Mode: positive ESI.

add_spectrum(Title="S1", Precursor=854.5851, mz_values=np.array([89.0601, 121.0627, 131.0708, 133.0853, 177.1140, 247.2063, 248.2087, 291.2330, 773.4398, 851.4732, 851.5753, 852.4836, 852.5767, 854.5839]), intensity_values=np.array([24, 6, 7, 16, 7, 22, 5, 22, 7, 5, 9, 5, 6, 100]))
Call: Tentative composition C43H84NO15+. This scan alone may not settle the call. (p = 0.73). Observed at 385 s.
Peak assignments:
89.0601 = C4H9O2+
131.0708 = C6H11O3+
177.1140 = C11H15NO+•
247.2063 = C17H27O+
291.2330 = C19H31O2+
854.5839 = C43H84NO15+ (precursor)

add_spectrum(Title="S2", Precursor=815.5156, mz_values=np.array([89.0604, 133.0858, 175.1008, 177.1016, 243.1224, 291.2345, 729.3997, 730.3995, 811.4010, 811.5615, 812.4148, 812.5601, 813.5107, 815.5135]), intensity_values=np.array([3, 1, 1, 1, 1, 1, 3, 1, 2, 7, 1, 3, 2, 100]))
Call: Tentative composition C41H76NaO14+. Another ion of the same compound would help confirm this. Observed at 385 s.

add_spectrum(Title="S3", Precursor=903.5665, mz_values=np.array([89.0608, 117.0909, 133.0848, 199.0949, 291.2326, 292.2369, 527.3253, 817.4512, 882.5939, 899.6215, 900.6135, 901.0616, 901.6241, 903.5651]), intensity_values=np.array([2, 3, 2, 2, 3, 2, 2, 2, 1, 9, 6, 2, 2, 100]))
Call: Tentative composition C45H84NaO16+. Another ion of the same compound would help confirm this. Observed at 385 s.

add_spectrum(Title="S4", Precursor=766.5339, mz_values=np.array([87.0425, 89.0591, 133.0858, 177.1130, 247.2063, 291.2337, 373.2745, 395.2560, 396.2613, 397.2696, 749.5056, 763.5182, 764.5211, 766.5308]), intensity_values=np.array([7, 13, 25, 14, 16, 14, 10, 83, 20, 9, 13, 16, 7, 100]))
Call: Tentative composition C39H76NO13+. Observed at 386 s.

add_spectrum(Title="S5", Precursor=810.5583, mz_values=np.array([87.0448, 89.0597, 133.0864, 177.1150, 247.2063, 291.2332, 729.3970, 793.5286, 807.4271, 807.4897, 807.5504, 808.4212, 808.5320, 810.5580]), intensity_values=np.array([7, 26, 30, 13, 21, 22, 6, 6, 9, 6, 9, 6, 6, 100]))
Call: Tentative composition C41H80NO14+. This scan alone may not settle the call. (p = 0.74). Observed at 386 s.
Peak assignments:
87.0448 = C4H7O2+
89.0597 = C4H9O2+
177.1150 = C11H15NO+•
247.2063 = C17H27O+
291.2332 = C19H31O2+
793.5286 = C41H77O14+ (loss of NH3)
810.5580 = C41H80NO14+ (precursor)

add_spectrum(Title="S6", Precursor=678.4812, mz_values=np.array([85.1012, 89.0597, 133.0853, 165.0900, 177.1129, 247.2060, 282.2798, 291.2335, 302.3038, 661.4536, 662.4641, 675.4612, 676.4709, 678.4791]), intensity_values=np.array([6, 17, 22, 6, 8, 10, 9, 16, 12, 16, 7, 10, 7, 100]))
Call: Tentative composition C35H68NO11+. (p = 0.77). Observed at 388 s.
Peak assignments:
85.1012 = C6H13+
89.0597 = C4H9O2+
177.1129 = C8H17O4+
247.2060 = C17H27O+
282.2798 = C18H36NO+
661.4536 = C35H65O11+ (loss of NH3)
678.4791 = C35H68NO11+ (precursor)

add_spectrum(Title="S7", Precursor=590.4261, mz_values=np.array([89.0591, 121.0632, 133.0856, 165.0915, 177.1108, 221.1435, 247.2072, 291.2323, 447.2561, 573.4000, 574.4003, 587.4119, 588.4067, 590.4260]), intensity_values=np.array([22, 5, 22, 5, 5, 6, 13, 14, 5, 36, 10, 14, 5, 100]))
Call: Tentatively CCCCCCCCCc1ccc(OCCOCCOCCOCCOCCOCCOCCOCCO)cc1 (C31H56O9, [M+NH4]+). This scan alone may not settle the call. (p = 0.66). Observed at 390 s.
Peak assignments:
165.0915 = C10H13O2+
291.2323 = C19H31O2+
573.4000 = C31H57O9+ (loss of NH3)
590.4260 = C31H60NO9+ (precursor)
Ranked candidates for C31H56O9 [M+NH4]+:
CCCCCCCCCc1ccc(OCCOCCOCCOCCOCCOCCOCCOCCO)cc1: 66%
other: 34%

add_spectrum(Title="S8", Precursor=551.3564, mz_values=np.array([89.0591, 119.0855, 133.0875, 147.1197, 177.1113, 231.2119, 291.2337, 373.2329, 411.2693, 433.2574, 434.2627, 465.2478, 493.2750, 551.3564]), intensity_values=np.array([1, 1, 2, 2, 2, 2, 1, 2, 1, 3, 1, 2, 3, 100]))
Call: Tentative composition C31H51O8+. This scan alone may not settle the call. Observed at 390 s.

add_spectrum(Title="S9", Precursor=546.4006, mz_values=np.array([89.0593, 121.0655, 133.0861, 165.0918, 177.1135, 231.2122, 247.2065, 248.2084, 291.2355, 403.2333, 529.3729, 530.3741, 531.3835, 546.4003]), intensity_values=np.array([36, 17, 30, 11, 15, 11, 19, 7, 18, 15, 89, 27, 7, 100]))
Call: [M+NH4]+ of C29H52O8; a weak lead is CCCCCCCCCc1ccc(OCCOCCOCCOCCOCCOCCOCCO)cc1 or something close to it. (p = 0.52). Observed at 390 s.
Peak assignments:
121.0655 = C8H9O+
165.0918 = C10H13O2+
247.2065 = C17H27O+
403.2333 = C20H35O8+
529.3729 = C29H53O8+ (loss of NH3)
546.4003 = C29H56NO8+ (precursor)
Ranked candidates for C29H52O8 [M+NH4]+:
CCCCCCC(C)(C)c1ccc(OCCOCCOCCOCCOCCOCCOCCO)cc1: 21%
CCCCCCCCCc1ccc(OCCOCCOCCOCCOCCOCCOCCO)cc1: 12%
other: 67%

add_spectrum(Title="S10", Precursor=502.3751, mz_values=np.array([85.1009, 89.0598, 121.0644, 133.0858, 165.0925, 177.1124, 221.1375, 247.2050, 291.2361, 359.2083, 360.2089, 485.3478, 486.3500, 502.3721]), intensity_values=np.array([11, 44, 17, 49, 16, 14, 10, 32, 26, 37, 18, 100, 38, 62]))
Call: C27H52NO7+; most likely C27H48O7 as [M+NH4]+. No structure assigned. (p = 0.84). Observed at 391 s.
Peak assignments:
85.1009 = C6H13+
121.0644 = C8H9O+
247.2050 = C17H27O+
485.3478 = C27H49O7+ (loss of NH3)
502.3721 = C27H52NO7+ (precursor)
Ranked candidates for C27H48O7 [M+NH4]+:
CCCCCCC(C)(C)c1ccc(OCCOCCOCCOCCOCCOCCO)cc1: 13%
CCCCCCCCCc1ccc(OCCOCCOCCOCCOCCOCCO)cc1: 12%
other: 75%

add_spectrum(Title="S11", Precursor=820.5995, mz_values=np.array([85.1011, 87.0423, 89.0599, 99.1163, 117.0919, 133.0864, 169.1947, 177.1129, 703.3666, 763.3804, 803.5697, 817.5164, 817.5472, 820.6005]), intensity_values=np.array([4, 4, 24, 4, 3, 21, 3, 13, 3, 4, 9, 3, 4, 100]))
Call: C40H86NO15+; most likely C40H82O15 as [M+NH4]+. No structure assigned. Likely class: Organooxygen compounds. (p = 0.83). Observed at 395 s.
Peak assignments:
85.1011 = C6H13+
89.0599 = C4H9O2+
99.1163 = C7H15+
117.0919 = C6H13O2+
169.1947 = C12H25+
177.1129 = C8H17O4+
820.6005 = C40H86NO15+ (precursor)
Ranked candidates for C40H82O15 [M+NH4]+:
CCCCCCCCCCCCOCCOCCOCCOCCOCCOCCOCCOCCOCCOCCOCCOCCOCCOCCO: 44%
other: 56%

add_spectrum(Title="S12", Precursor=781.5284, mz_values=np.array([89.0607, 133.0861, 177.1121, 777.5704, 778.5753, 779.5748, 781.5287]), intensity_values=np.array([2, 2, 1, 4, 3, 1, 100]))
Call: Tentative composition C38H78NaO14+. Another ion of the same compound would help confirm this. Observed at 395 s.

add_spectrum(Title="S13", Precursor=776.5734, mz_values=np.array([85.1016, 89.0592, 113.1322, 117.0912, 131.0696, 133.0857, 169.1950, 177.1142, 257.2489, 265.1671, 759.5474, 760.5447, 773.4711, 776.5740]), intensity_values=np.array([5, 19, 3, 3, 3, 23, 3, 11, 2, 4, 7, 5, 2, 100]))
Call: Tentative composition C38H82NO14+. Likely class: Organooxygen compounds. (p = 0.88). Observed at 395 s.
Peak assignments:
85.1016 = C6H13+
89.0592 = C4H9O2+
113.1322 = C8H17+
117.0912 = C6H13O2+
131.0696 = C6H11O3+
169.1950 = C12H25+
177.1142 = C11H15NO+•
265.1671 = C15H23NO3+•
759.5474 = C38H79O14+ (loss of NH3)
760.5447 = C37H78NO14+ (loss of CH4)
776.5740 = C38H82NO14+ (precursor)

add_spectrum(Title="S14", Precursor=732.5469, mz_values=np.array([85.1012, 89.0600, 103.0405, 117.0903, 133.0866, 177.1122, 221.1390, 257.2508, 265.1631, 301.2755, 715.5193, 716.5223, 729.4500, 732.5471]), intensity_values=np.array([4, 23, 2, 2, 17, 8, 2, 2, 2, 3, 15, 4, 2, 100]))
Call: [M+NH4]+ of C36H74O13; a weak lead is CCCCCCCCCCCCOCCOCCOCCOCCOCCOCCOCCOCCOCCOCCOCCOCCO or something close to it. Likely class: Organooxygen compounds. (p = 0.52). Observed at 396 s.
Peak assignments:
85.1012 = C6H13+
89.0600 = C4H9O2+
117.0903 = C6H13O2+
177.1122 = C8H17O4+
221.1390 = C10H21O5+
301.2755 = C21H35N+•
715.5193 = C36H75O13+ (loss of NH3)
732.5471 = C36H78NO13+ (precursor)
Ranked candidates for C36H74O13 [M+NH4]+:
CCCCCCCCCCCCOCCOCCOCCOCCOCCOCCOCCOCCOCCOCCOCCOCCO: 42%
other: 58%

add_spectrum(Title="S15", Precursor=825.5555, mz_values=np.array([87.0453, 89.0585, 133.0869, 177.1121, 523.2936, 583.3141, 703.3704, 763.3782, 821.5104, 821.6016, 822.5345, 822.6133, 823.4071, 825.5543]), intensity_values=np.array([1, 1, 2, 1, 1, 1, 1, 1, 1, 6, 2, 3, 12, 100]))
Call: Tentative composition C40H82NaO15+. Another ion of the same compound would help confirm this. Observed at 396 s.

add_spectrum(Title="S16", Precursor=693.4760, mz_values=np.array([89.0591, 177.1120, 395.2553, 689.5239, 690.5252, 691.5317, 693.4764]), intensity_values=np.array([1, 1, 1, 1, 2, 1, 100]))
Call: Tentative composition C36H69O12+. This scan alone may not settle the call. Observed at 397 s.

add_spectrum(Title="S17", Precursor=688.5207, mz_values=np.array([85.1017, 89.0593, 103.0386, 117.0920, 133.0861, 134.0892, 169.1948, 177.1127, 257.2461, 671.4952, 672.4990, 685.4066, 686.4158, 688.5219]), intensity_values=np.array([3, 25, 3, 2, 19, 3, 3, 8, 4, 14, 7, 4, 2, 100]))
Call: C34H74NO12+; most likely C34H70O12 as [M+NH4]+. No structure assigned. Likely class: Organooxygen compounds. (p = 0.86). Observed at 397 s.
Peak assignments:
85.1017 = C6H13+
89.0593 = C4H9O2+
103.0386 = C4H7O3+
117.0920 = C6H13O2+
169.1948 = C12H25+
177.1127 = C8H17O4+
671.4952 = C34H71O12+ (loss of NH3)
688.5219 = C34H74NO12+ (precursor)
Ranked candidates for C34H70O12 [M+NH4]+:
CCCCCCCCCCCCOCCOCCOCCOCCOCCOCCOCCOCCOCCOCCOCCO: 48%
other: 52%

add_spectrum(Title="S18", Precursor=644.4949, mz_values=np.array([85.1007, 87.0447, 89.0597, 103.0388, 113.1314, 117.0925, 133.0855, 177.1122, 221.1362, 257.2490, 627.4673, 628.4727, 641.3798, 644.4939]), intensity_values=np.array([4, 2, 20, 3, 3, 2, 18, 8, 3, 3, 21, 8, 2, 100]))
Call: [M+NH4]+ of C32H66O11; a weak lead is CCCCCCCCCCCCOCCOCCOCCOCCOCCOCCOCCOCCOCCOCCO or something close to it. Likely class: Organooxygen compounds. (p = 0.51). Observed at 398 s.
Peak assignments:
85.1007 = C6H13+
87.0447 = C4H7O2+
89.0597 = C4H9O2+
103.0388 = C4H7O3+
177.1122 = C8H17O4+
627.4673 = C32H67O11+ (loss of NH3)
644.4939 = C32H70NO11+ (precursor)
Ranked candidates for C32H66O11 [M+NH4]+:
CCCCCCCCCCCCOCCOCCOCCOCCOCCOCCOCCOCCOCCOCCO: 51%
other: 49%

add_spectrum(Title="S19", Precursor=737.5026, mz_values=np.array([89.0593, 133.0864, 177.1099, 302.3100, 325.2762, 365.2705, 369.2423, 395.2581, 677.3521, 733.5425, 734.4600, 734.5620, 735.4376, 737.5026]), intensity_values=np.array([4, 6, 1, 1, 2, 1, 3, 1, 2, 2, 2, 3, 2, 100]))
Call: Tentative composition C36H74NaO13+. Observed at 398 s.

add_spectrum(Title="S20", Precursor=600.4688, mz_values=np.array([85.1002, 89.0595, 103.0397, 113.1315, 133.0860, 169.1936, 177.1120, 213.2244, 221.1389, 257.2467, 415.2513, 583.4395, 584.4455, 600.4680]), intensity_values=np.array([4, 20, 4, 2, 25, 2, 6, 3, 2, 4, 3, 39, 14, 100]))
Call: [M+NH4]+ of C30H62O10; a weak lead is Polidocanol, CCCCCCCCCCCCOCCOCCOCCOCCOCCOCCOCCOCCOCCO or something close to it. Observed at 399 s.

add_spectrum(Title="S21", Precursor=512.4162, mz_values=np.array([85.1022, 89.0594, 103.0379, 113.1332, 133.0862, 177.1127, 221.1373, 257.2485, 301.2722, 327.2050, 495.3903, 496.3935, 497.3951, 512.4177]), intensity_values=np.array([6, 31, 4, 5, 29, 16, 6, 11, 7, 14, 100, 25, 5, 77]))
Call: [M+NH4]+ of C26H54O8; a weak lead is Dodecylheptaglycol, CCCCCCCCCCCCOCCOCCOCCOCCOCCOCCOCCO or something close to it. Likely class: Organooxygen compounds. (p = 0.69). Observed at 401 s.
Peak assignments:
85.1022 = C6H13+
89.0594 = C4H9O2+
113.1332 = C8H17+
177.1127 = C8H17O4+
257.2485 = C16H33O2+
495.3903 = C26H55O8+ (loss of NH3)
512.4177 = C26H58NO8+ (precursor)
Ranked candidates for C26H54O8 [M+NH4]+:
Dodecylheptaglycol, CCCCCCCCCCCCOCCOCCOCCOCCOCCOCCOCCO: 69%
other: 31%

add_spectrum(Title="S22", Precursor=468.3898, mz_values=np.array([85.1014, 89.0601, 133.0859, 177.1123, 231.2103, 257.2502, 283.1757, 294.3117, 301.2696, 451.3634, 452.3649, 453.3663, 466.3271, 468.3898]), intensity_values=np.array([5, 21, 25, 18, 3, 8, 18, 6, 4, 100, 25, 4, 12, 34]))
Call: [M+NH4]+ of C24H50O7; a weak lead is Hexaethylene glycol monododecyl ether, CCCCCCCCCCCCOCCOCCOCCOCCOCCOCCO or something close to it. Likely class: Organooxygen compounds. (p = 0.69). Observed at 402 s.
Peak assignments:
85.1014 = C6H13+
283.1757 = C12H27O7+
451.3634 = C24H51O7+ (loss of NH3)
468.3898 = C24H54NO7+ (precursor)
Ranked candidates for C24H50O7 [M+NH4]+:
Hexaethylene glycol monododecyl ether, CCCCCCCCCCCCOCCOCCOCCOCCOCCOCCO: 69%
other: 31%

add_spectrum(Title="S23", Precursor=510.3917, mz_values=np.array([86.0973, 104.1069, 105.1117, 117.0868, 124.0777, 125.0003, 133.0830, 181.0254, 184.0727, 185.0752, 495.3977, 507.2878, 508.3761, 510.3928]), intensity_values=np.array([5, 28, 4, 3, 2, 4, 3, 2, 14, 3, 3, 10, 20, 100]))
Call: C26H57NO6P+; most likely C26H56NO6P as [M+H]+. No structure assigned. Likely class: Glycerophospholipids. (p = 0.91). Observed at 405 s.
Peak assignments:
86.0973 = C5H12N+
104.1069 = C5H14NO+
125.0003 = C2H6O4P+
181.0254 = C5H10O5P+
184.0727 = C5H15NO4P+
510.3928 = C26H57NO6P+ (precursor)

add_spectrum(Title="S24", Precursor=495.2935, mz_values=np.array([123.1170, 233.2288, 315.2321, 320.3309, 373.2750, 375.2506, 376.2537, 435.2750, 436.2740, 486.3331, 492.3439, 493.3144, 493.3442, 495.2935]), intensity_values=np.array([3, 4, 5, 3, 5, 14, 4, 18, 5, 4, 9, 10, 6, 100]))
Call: Tentative composition C25H44NaO8+. Observed at 405 s.

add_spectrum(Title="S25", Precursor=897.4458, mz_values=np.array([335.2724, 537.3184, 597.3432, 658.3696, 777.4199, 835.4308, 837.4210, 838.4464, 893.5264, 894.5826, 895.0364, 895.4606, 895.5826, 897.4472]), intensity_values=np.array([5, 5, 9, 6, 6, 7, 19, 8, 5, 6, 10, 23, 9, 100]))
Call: Tentative composition C43H70NaO18+. This scan alone may not settle the call. Observed at 406 s.

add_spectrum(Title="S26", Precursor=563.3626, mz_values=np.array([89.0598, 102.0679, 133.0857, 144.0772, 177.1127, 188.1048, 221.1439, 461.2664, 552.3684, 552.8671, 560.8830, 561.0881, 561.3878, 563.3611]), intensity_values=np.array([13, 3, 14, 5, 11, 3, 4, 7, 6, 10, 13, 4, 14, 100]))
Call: Low-mass fragments fit 144.0772 C5H10N3O2+, 89.0598 C4H9O2+. Often a marker: 89.0598 (polyethylene glycol unit); isomers are possible. Observed at 407 s.

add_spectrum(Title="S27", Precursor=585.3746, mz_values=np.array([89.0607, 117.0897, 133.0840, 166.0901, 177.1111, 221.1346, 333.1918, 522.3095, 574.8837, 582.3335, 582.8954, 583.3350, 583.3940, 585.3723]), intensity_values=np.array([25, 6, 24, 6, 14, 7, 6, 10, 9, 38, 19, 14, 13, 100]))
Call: Unassigned. Observed at 407 s.

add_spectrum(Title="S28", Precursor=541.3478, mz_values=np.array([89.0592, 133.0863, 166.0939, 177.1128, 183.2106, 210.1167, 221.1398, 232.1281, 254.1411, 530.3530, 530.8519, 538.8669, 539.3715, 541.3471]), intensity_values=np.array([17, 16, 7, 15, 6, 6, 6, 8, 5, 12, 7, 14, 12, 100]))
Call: Low-mass fragments fit 89.0592 C4H9O2+. Often a marker: 89.0592 (polyethylene glycol unit); isomers are possible. Observed at 408 s.

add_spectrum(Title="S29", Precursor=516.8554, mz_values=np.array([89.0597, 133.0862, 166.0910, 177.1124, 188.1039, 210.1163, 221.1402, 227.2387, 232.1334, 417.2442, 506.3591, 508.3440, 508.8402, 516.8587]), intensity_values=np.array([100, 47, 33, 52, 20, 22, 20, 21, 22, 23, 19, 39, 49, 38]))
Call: Low-mass fragments fit 89.0597 C4H9O2+. Often a marker: 89.0597 (polyethylene glycol unit); isomers are possible. Observed at 410 s.

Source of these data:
Species: Homo sapiens
MS platform: maXis impact HD
Study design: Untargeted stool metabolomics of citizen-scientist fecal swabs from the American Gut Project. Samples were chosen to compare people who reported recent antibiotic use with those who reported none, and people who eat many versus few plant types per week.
Material: stool (fecal swab)
Extract: 90% ethanol-water
Method: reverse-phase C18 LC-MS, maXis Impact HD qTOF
Data set: American Gut Phase 1 - Metabolomics
MassIVE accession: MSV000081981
